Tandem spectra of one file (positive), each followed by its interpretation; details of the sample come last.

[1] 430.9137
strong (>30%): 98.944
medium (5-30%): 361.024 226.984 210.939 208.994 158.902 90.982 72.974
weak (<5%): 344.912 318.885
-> Reads as inorganic or metal-containing ion. It comes off at 5.2 min.

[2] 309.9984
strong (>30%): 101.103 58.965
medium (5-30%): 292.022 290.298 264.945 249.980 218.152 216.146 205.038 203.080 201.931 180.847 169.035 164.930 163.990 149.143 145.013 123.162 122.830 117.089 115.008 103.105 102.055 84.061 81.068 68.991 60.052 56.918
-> No formula scored well. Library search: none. It comes off at 5.3 min.

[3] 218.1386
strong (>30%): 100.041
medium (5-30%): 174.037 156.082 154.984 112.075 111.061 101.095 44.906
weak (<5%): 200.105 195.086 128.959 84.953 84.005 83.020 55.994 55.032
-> Ion formula probably C10H20NO4+. Some main peaks are unassigned, so the spectrum may be mixed. It comes off at 5.2 min.

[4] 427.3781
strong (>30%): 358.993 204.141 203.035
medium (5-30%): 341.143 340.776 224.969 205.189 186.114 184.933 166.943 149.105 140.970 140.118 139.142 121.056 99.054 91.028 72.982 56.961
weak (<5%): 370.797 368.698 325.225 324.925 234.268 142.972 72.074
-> The ion is C26H51O4+. This scan alone may not settle the call. Some main peaks are unassigned, so the spectrum may be mixed. It comes off at 5.3 min.

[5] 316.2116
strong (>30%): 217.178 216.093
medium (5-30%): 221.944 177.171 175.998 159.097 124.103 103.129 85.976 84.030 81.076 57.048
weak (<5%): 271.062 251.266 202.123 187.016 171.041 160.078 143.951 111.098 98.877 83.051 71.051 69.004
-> Ion formula probably C16H30NO5+. Some main peaks are unassigned, so the spectrum may be mixed. It comes off at 5.2 min.

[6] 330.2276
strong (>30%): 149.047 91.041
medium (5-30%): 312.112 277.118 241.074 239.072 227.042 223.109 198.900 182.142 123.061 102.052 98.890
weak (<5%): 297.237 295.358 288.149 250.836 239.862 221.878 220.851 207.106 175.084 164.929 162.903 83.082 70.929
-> C17H32NO5+; most likely C17H31NO5 as [M+H]+. No structure assigned. It comes off at 5.2 min.
Annotated peaks: m/z 149.047 C8H7NO2+• | m/z 91.041 C6H5N+•

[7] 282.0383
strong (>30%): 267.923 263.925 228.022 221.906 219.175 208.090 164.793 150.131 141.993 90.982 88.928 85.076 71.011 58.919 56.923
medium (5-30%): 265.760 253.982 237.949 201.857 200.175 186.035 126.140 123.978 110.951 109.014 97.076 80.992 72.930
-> No formula scored well. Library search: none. It comes off at 5.2 min.

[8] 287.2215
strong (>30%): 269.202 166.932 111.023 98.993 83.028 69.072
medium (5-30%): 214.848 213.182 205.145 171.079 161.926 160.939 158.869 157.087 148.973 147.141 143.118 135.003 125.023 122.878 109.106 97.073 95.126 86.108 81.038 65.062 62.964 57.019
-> Ion formula probably C16H31O4+. Some main peaks are unassigned, so the spectrum may be mixed. It comes off at 5.3 min.

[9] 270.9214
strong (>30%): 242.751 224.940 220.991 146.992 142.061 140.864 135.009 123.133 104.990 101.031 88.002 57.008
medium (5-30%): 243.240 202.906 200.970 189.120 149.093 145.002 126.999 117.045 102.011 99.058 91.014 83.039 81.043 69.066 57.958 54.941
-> No formula scored well. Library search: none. It comes off at 5.2 min.

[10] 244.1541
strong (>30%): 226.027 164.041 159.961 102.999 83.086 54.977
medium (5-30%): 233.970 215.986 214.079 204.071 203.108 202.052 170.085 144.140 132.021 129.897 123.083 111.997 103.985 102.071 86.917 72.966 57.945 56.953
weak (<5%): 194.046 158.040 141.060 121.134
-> Ion formula probably C12H22NO4+. Some main peaks are unassigned, so the spectrum may be mixed. It comes off at 5.2 min.

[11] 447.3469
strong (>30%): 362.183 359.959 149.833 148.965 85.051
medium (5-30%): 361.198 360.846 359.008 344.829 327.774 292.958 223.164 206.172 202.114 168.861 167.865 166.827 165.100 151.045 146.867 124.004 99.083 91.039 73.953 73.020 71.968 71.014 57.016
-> Ion formula probably C28H47O4+. Some main peaks are unassigned, so the spectrum may be mixed. It comes off at 5.3 min.

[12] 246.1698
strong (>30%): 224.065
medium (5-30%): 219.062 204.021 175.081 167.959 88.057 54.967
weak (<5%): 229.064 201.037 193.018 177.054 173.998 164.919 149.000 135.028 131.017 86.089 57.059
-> Ion formula probably C12H24NO4+. Some main peaks are unassigned, so the spectrum may be mixed. It comes off at 5.2 min.

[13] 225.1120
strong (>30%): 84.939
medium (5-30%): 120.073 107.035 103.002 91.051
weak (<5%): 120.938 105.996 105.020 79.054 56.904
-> The ion is C12H17O4+. This scan alone may not settle the call. Some main peaks are unassigned, so the spectrum may be mixed. It comes off at 5.3 min.

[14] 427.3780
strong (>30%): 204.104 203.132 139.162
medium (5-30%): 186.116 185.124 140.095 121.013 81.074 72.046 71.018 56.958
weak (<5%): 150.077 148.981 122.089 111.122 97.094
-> The ion is C26H51O4+. This scan alone may not settle the call. Some main peaks are unassigned, so the spectrum may be mixed. It comes off at 5.3 min.

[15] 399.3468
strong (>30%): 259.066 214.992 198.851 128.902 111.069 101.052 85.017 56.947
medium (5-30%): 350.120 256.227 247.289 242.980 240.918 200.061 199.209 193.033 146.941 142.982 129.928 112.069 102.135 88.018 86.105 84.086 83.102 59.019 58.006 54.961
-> Ion formula probably C24H47O4+. This scan alone may not settle the call. Some main peaks are unassigned, so the spectrum may be mixed. It comes off at 5.2 min.

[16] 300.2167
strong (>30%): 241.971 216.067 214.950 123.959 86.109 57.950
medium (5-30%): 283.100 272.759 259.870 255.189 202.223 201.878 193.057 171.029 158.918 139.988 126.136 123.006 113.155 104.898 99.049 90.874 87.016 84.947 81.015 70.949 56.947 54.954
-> Ion formula probably C16H30NO4+. This scan alone may not settle the call. Some main peaks are unassigned, so the spectrum may be mixed. It comes off at 5.2 min.

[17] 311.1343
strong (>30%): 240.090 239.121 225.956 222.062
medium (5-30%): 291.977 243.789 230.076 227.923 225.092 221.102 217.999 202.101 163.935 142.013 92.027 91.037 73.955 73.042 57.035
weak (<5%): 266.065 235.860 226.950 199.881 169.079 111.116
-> Reads as siloxane background ion. This scan alone may not settle the call. It comes off at 5.3 min.

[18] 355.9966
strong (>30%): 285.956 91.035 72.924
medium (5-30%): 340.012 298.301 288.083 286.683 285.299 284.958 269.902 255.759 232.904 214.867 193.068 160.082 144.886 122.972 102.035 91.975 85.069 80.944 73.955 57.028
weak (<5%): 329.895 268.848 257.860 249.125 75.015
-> Reads as inorganic or metal-containing ion. It comes off at 5.3 min.

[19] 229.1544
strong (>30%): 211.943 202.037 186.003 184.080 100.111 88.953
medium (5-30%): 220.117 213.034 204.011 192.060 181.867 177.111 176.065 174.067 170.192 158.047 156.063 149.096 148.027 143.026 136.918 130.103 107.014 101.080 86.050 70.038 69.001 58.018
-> Ion formula probably C11H21N2O3+. This scan alone may not settle the call. Some main peaks are unassigned, so the spectrum may be mixed. It comes off at 5.3 min.

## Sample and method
Organism or sample type: Homo sapiens
Acquired on: Orbitrap Eclipse
Method: MS/MS in quadrupole linear ion trap
Material: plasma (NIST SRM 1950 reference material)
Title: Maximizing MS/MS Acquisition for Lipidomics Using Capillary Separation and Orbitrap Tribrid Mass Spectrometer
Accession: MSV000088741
